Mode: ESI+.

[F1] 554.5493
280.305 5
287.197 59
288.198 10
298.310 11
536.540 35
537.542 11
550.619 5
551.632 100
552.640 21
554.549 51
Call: Tentative composition C35H72NO3+. This scan alone may not settle the call. Much of the strong signal is not assigned to this ion. Eluted at 616 s.

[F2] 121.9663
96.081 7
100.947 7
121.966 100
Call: Likely inorganic or metal-containing ion. This scan alone may not settle the call. Eluted at 595 s.

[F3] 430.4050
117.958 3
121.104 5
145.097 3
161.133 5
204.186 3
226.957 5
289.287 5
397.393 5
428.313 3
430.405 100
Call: Tentative composition C29H52NO+. Eluted at 586 s.

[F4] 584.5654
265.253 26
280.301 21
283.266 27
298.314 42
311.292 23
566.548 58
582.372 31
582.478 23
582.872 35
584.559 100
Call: Composition C36H74NO4+; not identified further. This scan alone may not settle the call. Eluted at 585 s.

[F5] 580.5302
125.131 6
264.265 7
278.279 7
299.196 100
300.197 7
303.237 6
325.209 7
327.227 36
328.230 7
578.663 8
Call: Tentative composition C36H70NO4+. This scan alone may not settle the call. Much of the strong signal is not assigned to this ion. Eluted at 604 s.

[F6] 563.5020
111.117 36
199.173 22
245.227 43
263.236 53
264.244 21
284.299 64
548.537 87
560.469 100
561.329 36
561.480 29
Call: Composition C36H67O4+; not identified further. This scan alone may not settle the call. Much of the strong signal is not assigned to this ion. Eluted at 603 s.

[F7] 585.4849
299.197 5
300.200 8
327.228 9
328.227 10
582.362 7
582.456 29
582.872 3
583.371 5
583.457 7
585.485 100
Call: Tentative composition C36H66NaO4+. Another ion of the same compound would help confirm this. Eluted at 602 s.

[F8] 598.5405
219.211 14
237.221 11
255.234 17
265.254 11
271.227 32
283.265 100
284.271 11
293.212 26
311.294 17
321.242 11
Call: Likely formula C36H68O5 ([M+NH4]+, ion C36H72NO5+). This scan alone may not settle the call. Eluted at 589 s.
Peaks: 219.211: C16H27+; 237.221: C16H29O+; 265.254: C18H33O+; 271.227: C16H31O3+; 283.265: C18H35O2+; 293.212: C18H29O3+; 311.294: C20H39O2+; 321.242: C20H33O3+

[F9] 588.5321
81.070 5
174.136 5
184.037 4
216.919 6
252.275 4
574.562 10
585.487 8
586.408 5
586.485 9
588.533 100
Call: By mass alone: 81.070 C6H9+. Formula: undetermined. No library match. Eluted at 623 s.

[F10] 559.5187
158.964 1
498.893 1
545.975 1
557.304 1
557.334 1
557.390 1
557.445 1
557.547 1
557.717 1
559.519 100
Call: Tentative composition C34H68N2NaO2+. Another ion of the same compound would help confirm this. Eluted at 621 s.

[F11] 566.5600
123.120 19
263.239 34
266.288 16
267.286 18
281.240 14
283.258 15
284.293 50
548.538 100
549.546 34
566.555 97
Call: Formula: undetermined. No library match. Eluted at 609 s.

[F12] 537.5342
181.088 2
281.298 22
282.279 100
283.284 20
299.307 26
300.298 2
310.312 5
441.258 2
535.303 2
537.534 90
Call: [M+H]+ of C34H68N2O2; a weak lead is N-[2-(hexadecanoylamino)ethyl]hexadecanamide, CCCCCCCCCCCCCCCC(=O)NCCNC(=O)CCCCCCCCCCCCCCC or something close to it. Class: Fatty Acyls. Eluted at 622 s.
Peaks: 281.298: C18H37N2+; 282.279: C18H36NO+; 299.307: C18H39N2O+; 310.312: C20H40NO+; 537.534: C34H69N2O2+ (precursor)
Chance of each structure for C34H68N2O2 [M+H]+: N-[2-(hexadecanoylamino)ethyl]hexadecanamide, CCCCCCCCCCCCCCCC(=O)NCCNC(=O)CCCCCCCCCCCCCCC, p=0.66; something else, p=0.34

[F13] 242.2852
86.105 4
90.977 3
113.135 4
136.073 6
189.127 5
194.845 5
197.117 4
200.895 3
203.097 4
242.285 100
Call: Tentative composition C16H36N+. Eluted at 602 s.

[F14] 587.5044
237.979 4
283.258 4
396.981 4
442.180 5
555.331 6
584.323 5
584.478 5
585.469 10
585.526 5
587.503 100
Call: Tentative composition C36H68NaO4+. Another ion of the same compound would help confirm this. Eluted at 629 s.

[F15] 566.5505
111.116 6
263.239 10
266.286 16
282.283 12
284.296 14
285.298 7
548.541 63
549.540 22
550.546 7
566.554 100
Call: Likely formula C36H71NO3 ([M+H]+, ion C36H72NO3+). This scan alone may not settle the call. Eluted at 608 s.
Peaks: 111.116: C8H15+; 263.239: C18H31O+; 266.286: C18H36N+; 284.296: C18H38NO+; 548.541: C36H70NO2+; 566.554: C36H72NO3+ (precursor)

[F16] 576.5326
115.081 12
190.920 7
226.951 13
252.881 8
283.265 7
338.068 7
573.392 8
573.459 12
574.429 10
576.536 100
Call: Tentative composition C35H71NNaO3+. Another ion of the same compound would help confirm this. Eluted at 616 s.

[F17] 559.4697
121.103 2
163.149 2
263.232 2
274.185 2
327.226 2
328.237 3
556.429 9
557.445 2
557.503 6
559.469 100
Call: By mass alone: 163.149 C12H19+. Formula: undetermined. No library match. Eluted at 602 s.

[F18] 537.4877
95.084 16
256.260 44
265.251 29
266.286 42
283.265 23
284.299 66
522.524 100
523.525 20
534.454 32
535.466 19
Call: Tentative composition C34H65O4+. This scan alone may not settle the call. Much of the strong signal is not assigned to this ion. Eluted at 602 s.

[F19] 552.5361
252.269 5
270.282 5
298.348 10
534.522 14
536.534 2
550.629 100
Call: Tentative composition C35H70NO3+. Much of the strong signal is not assigned to this ion. Eluted at 584 s.

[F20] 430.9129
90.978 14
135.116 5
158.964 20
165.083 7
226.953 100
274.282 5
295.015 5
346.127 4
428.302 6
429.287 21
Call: Likely inorganic or metal-containing ion. This scan alone may not settle the call. Eluted at 614 s.

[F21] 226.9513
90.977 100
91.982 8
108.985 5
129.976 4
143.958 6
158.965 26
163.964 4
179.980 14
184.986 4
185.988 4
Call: Likely inorganic or metal-containing ion. Eluted at 590 s.

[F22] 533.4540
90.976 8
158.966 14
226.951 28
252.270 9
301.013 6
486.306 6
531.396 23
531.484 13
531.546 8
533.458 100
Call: Composition C32H62NaO4+; not identified further. Another ion of the same compound would help confirm this. Eluted at 597 s.

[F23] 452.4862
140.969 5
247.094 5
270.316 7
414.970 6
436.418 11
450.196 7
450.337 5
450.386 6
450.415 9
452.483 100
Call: Tentative composition C30H62NO+. This scan alone may not settle the call. Eluted at 626 s.

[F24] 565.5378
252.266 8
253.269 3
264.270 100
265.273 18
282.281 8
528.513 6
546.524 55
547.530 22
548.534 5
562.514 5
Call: A weak lead: Cer 36:2;O2, C36H69NO3, [M+H]+. What was isolated is the M+1 isotope of that ion. Eluted at 586 s.

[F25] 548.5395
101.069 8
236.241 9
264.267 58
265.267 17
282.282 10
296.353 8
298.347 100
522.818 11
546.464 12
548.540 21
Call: Tentative composition C36H70NO2+. This scan alone may not settle the call. Eluted at 624 s.

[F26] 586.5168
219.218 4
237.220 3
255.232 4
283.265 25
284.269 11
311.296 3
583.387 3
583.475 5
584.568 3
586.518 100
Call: A weak lead: Cer 36:2;O2, C36H69NO3, [M+Na]+. Another ion of the same compound would help confirm this. Eluted at 588 s.
Peaks: 237.220: C14H30NaO+; 255.232: C16H31O2+; 283.265: C18H35O2+; 311.296: C20H39O2+; 586.518: C36H69NNaO3+ (precursor)

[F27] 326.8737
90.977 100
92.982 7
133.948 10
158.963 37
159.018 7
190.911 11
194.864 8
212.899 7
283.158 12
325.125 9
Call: Likely inorganic or metal-containing ion. This scan alone may not settle the call. Eluted at 593 s.

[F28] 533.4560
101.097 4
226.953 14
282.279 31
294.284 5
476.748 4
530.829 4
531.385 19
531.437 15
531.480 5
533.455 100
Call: Tentative composition C29H61N2O6+. This scan alone may not settle the call. Eluted at 629 s.

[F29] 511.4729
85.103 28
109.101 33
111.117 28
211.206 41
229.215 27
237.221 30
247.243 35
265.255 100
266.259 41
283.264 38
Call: Composition C32H63O4+; not identified further. Eluted at 599 s.

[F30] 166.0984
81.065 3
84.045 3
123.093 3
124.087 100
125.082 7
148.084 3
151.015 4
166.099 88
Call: Likely formula C8H11N3O ([M+H]+, ion C8H12N3O+). Eluted at 606 s.
Peaks: 124.087: C6H10N3+; 166.099: C8H12N3O+ (precursor)
Chance of each structure for C8H11N3O [M+H]+: N-(2,4-diaminophenyl)acetamide, CC(=O)Nc1ccc(N)cc1N, p=0.06; CC(=O)Nc1ccc(C)c(N)n1 (in silico), p=0.05; CC(=O)Nc1nc(N)ccc1C (in silico), p=0.04; CC(=O)Nc1cc(C)cc(N)n1 (in silico), p=0.04; something else, p=0.81

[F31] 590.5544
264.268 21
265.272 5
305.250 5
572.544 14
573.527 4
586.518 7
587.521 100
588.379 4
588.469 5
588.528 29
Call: Tentative composition C38H72NO3+. This scan alone may not settle the call. Much of the strong signal is not assigned to this ion. Eluted at 590 s.

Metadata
Organism or sample type: Homo sapiens
Instrument: impact
Run details: method: C18 reverse phase, ESI positive, Maxis Impact HD; material: feces; time: day 24; clinical group: healthy; extract: ethanol-water (9:1)
Title: Malawi Legume Study
MassIVE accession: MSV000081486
